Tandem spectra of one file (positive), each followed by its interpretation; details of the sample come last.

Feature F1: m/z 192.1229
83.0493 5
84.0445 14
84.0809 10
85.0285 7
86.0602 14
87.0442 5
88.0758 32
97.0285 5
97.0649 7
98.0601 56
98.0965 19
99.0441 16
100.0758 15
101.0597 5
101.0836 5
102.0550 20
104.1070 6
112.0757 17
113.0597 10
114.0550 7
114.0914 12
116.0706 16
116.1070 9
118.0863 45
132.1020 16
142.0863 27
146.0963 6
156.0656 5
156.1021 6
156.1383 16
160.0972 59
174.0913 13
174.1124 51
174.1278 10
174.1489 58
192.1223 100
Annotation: Likely formula C8H17NO4 ([M+H]+, ion C8H18NO4+). Likely class: Organooxygen compounds. It comes off at 0.7 min.
Peaks:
  192.1223 C8H18NO4+ precursor
  174.1124 C8H16NO3+ loss of H2O
  160.0972 C7H14NO3+ loss of CH4O
  156.1021 C8H14NO2+ loss of 2 H2O
  142.0863 C7H12NO2+ loss of CH6O2
  132.1020 C6H14NO2+ loss of C2H4O2
  118.0863 C5H12NO2+ loss of C3H6O2
  116.1070 C6H14NO+ loss of C2H4O3
  116.0706 C5H10NO2+ loss of C3H8O2
  114.0914 C6H12NO+ loss of C2H6O3
  114.0550 C5H8NO2+ loss of C3H10O2
  113.0597 C6H9O2+ loss of C2H9NO2
  112.0757 C6H10NO+ loss of C2H8O3
  104.1070 C5H14NO+ loss of C3H4O3
  102.0550 C4H8NO2+ loss of C4H10O2
  101.0597 C5H9O2+ loss of C3H9NO2
  100.0758 C5H10NO+ loss of C3H8O3
  99.0441 C5H7O2+ loss of C3H11NO2
  98.0965 C6H12N+ loss of C2H6O4
  98.0601 C5H8NO+ loss of C3H10O3
  97.0649 C6H9O+ loss of C2H9NO3
  97.0285 C5H5O2+ loss of C3H13NO2
  88.0758 C4H10NO+
  87.0442 C4H7O2+
  86.0602 C4H8NO+
  85.0285 C4H5O2+
  84.0809 C5H10N+
  84.0445 C4H6NO+
  83.0493 C5H7O+

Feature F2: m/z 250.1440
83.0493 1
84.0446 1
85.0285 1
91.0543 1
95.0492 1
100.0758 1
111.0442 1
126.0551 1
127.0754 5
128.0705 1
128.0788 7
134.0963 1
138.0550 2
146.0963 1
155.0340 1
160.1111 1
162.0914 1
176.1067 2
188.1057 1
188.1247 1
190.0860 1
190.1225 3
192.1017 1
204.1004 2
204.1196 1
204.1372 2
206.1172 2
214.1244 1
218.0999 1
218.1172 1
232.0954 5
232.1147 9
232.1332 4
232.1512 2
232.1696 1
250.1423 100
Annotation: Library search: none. Formula: undetermined. Precursor loses H2O to 232.1332, CH4O to 218.1172, C2H4O2 to 190.1225. Small ions: 146.0963 C10H12N+, 138.0550 C7H8NO2+, 134.0963 C9H12N+, 128.0705 C6H10NO2+, 127.0754 C7H11O2+, 126.0551 C6H8NO2+, 111.0442 C6H7O2+, 100.0758 C5H10NO+, 95.0492 C6H7O+, 91.0543 C7H7+, 85.0285 C4H5O2+, 84.0446 C4H6NO+, 83.0493 C5H7O+. It comes off at 0.7 min.

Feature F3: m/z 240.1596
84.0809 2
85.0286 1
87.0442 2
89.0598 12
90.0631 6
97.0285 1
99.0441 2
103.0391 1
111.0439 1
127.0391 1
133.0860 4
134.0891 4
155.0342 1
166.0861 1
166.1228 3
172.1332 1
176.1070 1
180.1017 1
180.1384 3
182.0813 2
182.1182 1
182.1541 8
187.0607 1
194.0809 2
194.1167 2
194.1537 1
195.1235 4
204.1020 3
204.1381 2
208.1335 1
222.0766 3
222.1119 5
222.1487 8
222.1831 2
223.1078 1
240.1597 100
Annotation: Likely formula C13H21NO3 ([M+H]+, ion C13H22NO3+). It comes off at 0.7 min.
Peaks:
  240.1597 C13H22NO3+ precursor
  222.1487 C13H20NO2+ loss of H2O
  208.1335 C12H18NO2+ loss of CH4O
  204.1381 C13H18NO+ loss of 2 H2O
  194.1537 C12H20NO+ loss of CH2O2
  182.1541 C11H20NO+ loss of C2H2O2
  182.1182 C10H16NO2+ loss of C3H6O
  182.0813 C9H12NO3+ loss of C4H10
  180.1384 C11H18NO+ loss of C2H4O2
  180.1017 C10H14NO2+ loss of C3H8O
  176.1070 C11H14NO+ loss of C2H8O2
  172.1332 C9H18NO2+ loss of C4H4O
  166.1228 C10H16NO+ loss of C3H6O2
  166.0861 C9H12NO2+ loss of C4H10O
  127.0391 C6H7O3+
  111.0439 C6H7O2+
  103.0391 C4H7O3+
  99.0441 C5H7O2+
  97.0285 C5H5O2+
  87.0442 C4H7O2+
  85.0286 C4H5O2+
  84.0809 C5H10N+

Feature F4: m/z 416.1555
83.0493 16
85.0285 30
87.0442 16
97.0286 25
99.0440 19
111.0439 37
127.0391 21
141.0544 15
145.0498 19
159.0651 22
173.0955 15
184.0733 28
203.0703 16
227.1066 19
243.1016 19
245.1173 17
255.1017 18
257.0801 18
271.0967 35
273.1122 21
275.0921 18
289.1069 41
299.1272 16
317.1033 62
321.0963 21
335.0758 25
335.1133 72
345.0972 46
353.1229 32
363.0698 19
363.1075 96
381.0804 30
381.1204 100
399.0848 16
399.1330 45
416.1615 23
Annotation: Likely formula C18H22O10 ([M+NH4]+, ion C18H26NO10+). It comes off at 0.8 min.
Peaks:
  363.1075 C18H19O8+ loss of 2 H2O + NH3
  353.1229 C17H21O8+ loss of CH5NO2
  345.0972 C18H17O7+ loss of H9NO3
  335.1133 C17H19O7+ loss of CH7NO3
  335.0758 C16H15O8+ loss of C2H11NO2
  321.0963 C16H17O7+ loss of C2H9NO3
  289.1069 C16H17O5+
  275.0921 C15H15O5+
  273.1122 C16H17O4+
  271.0967 C16H15O4+
  257.0801 C15H13O4+
  255.1017 C16H15O3+
  245.1173 C15H17O3+
  243.1016 C15H15O3+
  227.1066 C15H15O2+
  203.0703 C12H11O3+
  184.0733 C9H12O4+•
  173.0955 C12H13O+
  159.0651 C7H11O4+
  145.0498 C6H9O4+
  141.0544 C7H9O3+
  127.0391 C6H7O3+
  111.0439 C6H7O2+
  99.0440 C5H7O2+
  97.0286 C5H5O2+
  87.0442 C4H7O2+
  85.0285 C4H5O2+
  83.0493 C5H7O+

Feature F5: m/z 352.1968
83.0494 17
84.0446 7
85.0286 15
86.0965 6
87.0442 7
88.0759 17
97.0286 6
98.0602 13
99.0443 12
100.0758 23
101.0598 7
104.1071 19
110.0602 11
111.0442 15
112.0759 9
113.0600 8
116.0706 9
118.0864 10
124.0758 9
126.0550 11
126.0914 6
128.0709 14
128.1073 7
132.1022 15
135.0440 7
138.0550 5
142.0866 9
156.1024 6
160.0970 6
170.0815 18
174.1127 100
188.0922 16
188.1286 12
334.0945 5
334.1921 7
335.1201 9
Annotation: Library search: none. Formula candidates: C15H30NO8+ (score 0.88, explains 96%). Assuming C15H30NO8+: fragment formulas: 188.1286 C9H18NO3+, 188.0922 C8H14NO4+, 174.1127 C8H16NO3+, 170.0815 C8H12NO3+, 160.0970 C7H14NO3+, 156.1024 C8H14NO2+, 135.0440 C8H7O2+, 113.0600 C6H9O2+, 111.0442 C6H7O2+, 101.0598 C5H9O2+, 99.0443 C5H7O2+, 97.0286 C5H5O2+, 87.0442 C4H7O2+, 85.0286 C4H5O2+, 83.0494 C5H7O+. It comes off at 0.9 min.

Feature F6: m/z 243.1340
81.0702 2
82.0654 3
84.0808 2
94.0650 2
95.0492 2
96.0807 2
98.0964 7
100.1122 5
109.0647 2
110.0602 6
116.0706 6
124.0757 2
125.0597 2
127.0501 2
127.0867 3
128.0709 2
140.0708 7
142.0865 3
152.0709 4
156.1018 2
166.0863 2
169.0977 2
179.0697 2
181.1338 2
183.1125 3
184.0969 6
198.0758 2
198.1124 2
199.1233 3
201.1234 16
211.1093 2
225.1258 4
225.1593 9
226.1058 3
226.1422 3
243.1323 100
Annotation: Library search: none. Formula: undetermined. Precursor loses C2H2O to 201.1234, CH3NO to 198.1124, C2H4O2 to 183.1125, C3H9NO2 to 152.0709. Small ions: 169.0977 C8H13N2O2+, 166.0863 C9H12NO2+, 156.1018 C8H14NO2+, 152.0709 C8H10NO2+, 142.0865 C7H12NO2+, 140.0708 C7H10NO2+, 128.0709 C6H10NO2+, 127.0867 C6H11N2O+, 127.0501 C5H7N2O2+, 125.0597 C7H9O2+, 124.0757 C7H10NO+, 116.0706 C5H10NO2+, 110.0602 C6H8NO+, 109.0647 C7H9O+, 100.1122 C6H14N+, 98.0964 C6H12N+, 96.0807 C6H10N+, 95.0492 C6H7O+, 94.0650 C6H8N+, 84.0808 C5H10N+, 82.0654 C5H8N+, 81.0702 C6H9+. It comes off at 1.2 min.

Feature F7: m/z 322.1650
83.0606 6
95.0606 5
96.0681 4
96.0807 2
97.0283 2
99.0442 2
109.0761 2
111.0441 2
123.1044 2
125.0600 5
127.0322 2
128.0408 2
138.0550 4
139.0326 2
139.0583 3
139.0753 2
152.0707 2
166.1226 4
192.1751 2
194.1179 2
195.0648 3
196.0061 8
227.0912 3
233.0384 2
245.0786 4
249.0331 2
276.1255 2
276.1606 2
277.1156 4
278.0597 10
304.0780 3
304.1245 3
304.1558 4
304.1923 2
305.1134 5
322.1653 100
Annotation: Ion formula probably C17H24NO5+. A better scan would help confirm this. It comes off at 1.5 min.

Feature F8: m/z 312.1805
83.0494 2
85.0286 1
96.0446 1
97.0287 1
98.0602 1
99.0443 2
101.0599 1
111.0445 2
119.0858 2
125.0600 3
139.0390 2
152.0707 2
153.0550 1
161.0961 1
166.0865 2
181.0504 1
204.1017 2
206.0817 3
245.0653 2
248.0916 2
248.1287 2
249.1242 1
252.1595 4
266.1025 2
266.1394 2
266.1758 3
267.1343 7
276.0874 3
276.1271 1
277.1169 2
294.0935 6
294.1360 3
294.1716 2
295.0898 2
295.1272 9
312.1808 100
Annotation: Ion formula probably C16H26NO5+. This ion alone may not settle the call. It comes off at 1.6 min.
Peaks:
  312.1808 C16H26NO5+ precursor
  266.1758 C15H24NO3+ loss of CH2O2
  266.1394 C14H20NO4+ loss of C2H6O
  252.1595 C14H22NO3+ loss of C2H4O2
  248.1287 C14H18NO3+ loss of C2H8O2
  181.0504 C9H9O4+
  166.0865 C9H12NO2+
  161.0961 C11H13O+
  153.0550 C8H9O3+
  152.0707 C8H10NO2+
  139.0390 C7H7O3+
  125.0600 C7H9O2+
  119.0858 C9H11+
  111.0445 C6H7O2+
  101.0599 C5H9O2+
  99.0443 C5H7O2+
  98.0602 C5H8NO+
  97.0287 C5H5O2+
  96.0446 C5H6NO+
  85.0286 C4H5O2+
  83.0494 C5H7O+

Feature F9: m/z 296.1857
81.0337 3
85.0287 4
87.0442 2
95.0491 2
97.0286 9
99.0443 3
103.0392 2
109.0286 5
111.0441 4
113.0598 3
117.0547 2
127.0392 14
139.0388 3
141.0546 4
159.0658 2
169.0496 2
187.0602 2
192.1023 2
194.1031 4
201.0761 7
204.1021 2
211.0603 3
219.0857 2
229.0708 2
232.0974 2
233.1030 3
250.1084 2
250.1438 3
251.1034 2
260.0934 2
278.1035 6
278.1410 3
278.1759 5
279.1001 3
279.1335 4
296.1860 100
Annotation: Ion formula probably C16H26NO4+. It comes off at 1.6 min.
Peaks:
  296.1860 C16H26NO4+ precursor
  278.1759 C16H24NO3+ loss of H2O
  250.1438 C14H20NO3+ loss of C2H6O
  192.1023 C11H14NO2+
  169.0496 C8H9O4+
  159.0658 C7H11O4+
  141.0546 C7H9O3+
  139.0388 C7H7O3+
  127.0392 C6H7O3+
  117.0547 C5H9O3+
  113.0598 C6H9O2+
  111.0441 C6H7O2+
  109.0286 C6H5O2+
  103.0392 C4H7O3+
  99.0443 C5H7O2+
  97.0286 C5H5O2+
  95.0491 C6H7O+
  87.0442 C4H7O2+
  85.0287 C4H5O2+
  81.0337 C5H5O+

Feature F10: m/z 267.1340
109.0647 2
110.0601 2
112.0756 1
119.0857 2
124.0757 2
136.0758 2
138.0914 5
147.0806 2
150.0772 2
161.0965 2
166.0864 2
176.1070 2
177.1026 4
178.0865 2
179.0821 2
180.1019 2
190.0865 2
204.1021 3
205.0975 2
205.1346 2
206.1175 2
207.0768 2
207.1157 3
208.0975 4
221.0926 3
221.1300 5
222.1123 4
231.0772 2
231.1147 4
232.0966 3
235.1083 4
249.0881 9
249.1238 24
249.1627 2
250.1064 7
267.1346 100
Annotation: Likely formula C13H18N2O4 ([M+H]+, ion C13H19N2O4+). It comes off at 2.0 min.
Peaks:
  267.1346 C13H19N2O4+ precursor
  249.1238 C13H17N2O3+ loss of H2O
  235.1083 C12H15N2O3+ loss of CH4O
  232.0966 C13H14NO3+ loss of H2O + NH3
  222.1123 C12H16NO3+ loss of CH3NO
  221.0926 C11H13N2O3+ loss of C2H6O
  208.0975 C11H14NO3+ loss of C2H5NO
  207.0768 C10H11N2O3+ loss of C3H8O
  206.1175 C12H16NO2+ loss of CH3NO2
  205.1346 C12H17N2O+ loss of CH2O3
  205.0975 C11H13N2O2+ loss of C2H6O2
  204.1021 C12H14NO2+ loss of CH5NO2
  190.0865 C11H12NO2+ loss of C2H7NO2
  180.1019 C10H14NO2+ loss of C3H5NO2
  179.0821 C9H11N2O2+ loss of C4H8O2
  178.0865 C10H12NO2+ loss of C3H7NO2
  177.1026 C10H13N2O+ loss of C3H6O3
  176.1070 C11H14NO+ loss of C2H5NO3
  166.0864 C9H12NO2+
  161.0965 C11H13O+
  147.0806 C10H11O+
  138.0914 C8H12NO+
  136.0758 C8H10NO+
  124.0757 C7H10NO+
  119.0857 C9H11+
  112.0756 C6H10NO+
  110.0601 C6H8NO+
  109.0647 C7H9O+

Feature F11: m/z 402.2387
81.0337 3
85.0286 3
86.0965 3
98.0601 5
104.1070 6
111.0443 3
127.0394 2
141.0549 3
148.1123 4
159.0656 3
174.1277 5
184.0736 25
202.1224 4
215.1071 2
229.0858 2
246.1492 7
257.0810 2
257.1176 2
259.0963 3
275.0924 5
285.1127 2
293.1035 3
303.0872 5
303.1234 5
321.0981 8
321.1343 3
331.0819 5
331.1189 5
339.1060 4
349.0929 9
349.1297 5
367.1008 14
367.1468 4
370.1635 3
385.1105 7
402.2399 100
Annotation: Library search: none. Formula: undetermined. Small ions: 174.1277 C12H16N+, 159.0656 C7H11O4+, 148.1123 C10H14N+, 141.0549 C7H9O3+, 127.0394 C6H7O3+, 111.0443 C6H7O2+, 104.1070 C5H14NO+, 98.0601 C5H8NO+, 86.0965 C5H12N+, 85.0286 C4H5O2+, 81.0337 C5H5O+. It comes off at 2.0 min.

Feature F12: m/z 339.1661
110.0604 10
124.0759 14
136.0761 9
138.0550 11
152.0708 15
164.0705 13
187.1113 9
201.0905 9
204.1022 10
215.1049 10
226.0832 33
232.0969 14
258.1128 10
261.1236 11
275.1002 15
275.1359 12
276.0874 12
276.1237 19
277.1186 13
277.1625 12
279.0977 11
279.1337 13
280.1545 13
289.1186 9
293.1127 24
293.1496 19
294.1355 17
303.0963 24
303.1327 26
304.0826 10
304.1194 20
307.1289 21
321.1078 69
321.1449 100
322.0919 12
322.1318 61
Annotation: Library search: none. Formula: undetermined. Small ions: 152.0708 C8H10NO2+, 138.0550 C7H8NO2+, 136.0761 C8H10NO+, 124.0759 C7H10NO+, 110.0604 C6H8NO+. It comes off at 2.5 min.

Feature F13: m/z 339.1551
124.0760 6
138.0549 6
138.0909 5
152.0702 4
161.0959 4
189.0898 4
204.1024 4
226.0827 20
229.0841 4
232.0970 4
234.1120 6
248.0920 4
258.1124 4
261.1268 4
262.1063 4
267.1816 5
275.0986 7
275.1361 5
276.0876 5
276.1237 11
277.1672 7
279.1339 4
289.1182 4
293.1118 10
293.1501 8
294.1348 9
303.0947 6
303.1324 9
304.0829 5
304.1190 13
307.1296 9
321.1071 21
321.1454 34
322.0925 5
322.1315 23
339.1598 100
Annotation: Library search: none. Formula: undetermined. Precursor loses H2O to 321.1454, CH4O to 307.1296, H2O + NH3 to 304.1190, CH3NO to 294.1348. Small ions: 161.0959 C11H13O+, 138.0549 C7H8NO2+, 124.0760 C7H10NO+. It comes off at 2.8 min.

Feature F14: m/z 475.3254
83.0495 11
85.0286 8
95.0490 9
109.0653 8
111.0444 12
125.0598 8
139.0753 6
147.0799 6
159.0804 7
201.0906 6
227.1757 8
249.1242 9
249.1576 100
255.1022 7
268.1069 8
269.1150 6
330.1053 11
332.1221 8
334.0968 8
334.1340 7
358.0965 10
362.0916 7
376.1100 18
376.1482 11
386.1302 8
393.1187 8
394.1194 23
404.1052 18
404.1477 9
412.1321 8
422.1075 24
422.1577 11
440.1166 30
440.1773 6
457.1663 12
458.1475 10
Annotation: Ion formula probably C24H44N4NaO4+. This ion alone may not settle the call. Some main peaks are unassigned, so the spectrum may be mixed. It comes off at 2.9 min.

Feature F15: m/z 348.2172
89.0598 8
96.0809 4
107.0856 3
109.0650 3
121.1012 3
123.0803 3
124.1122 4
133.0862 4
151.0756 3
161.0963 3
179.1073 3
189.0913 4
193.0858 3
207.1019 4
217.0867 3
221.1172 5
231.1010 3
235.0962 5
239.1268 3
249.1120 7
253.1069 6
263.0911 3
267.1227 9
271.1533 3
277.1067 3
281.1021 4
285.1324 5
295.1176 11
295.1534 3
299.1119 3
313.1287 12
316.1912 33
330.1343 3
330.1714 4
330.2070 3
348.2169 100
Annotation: Likely formula C20H29NO4 ([M+H]+, ion C20H30NO4+). It comes off at 4.7 min.
Peaks:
  348.2169 C20H30NO4+ precursor
  330.2070 C20H28NO3+ loss of H2O
  316.1912 C19H26NO3+ loss of CH4O
  249.1120 C14H17O4+ loss of C6H13N
  235.0962 C13H15O4+
  231.1010 C14H15O3+
  221.1172 C13H17O3+
  217.0867 C13H13O3+
  207.1019 C12H15O3+
  193.0858 C11H13O3+
  189.0913 C12H13O2+
  179.1073 C11H15O2+
  161.0963 C11H13O+
  151.0756 C9H11O2+
  124.1122 C8H14N+
  123.0803 C8H11O+
  121.1012 C9H13+
  109.0650 C7H9O+
  107.0856 C8H11+
  96.0809 C6H10N+

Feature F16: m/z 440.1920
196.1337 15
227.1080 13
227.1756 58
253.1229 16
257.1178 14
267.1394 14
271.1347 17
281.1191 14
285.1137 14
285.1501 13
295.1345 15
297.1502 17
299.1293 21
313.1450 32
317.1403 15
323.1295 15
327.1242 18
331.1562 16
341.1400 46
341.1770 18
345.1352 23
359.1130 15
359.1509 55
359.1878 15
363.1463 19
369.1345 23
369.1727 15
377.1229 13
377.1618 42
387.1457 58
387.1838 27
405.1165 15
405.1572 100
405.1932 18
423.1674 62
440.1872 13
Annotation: Likely formula C21H26O9 ([M+NH4]+, ion C21H30NO9+). It comes off at 4.9 min.

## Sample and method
Source given for the study: Ocean Environmental Samples
Mass spectrometer: Q Exactive
This injection: method: Q Exactive
Dataset: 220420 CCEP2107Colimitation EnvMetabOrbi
Keywords: Ocean
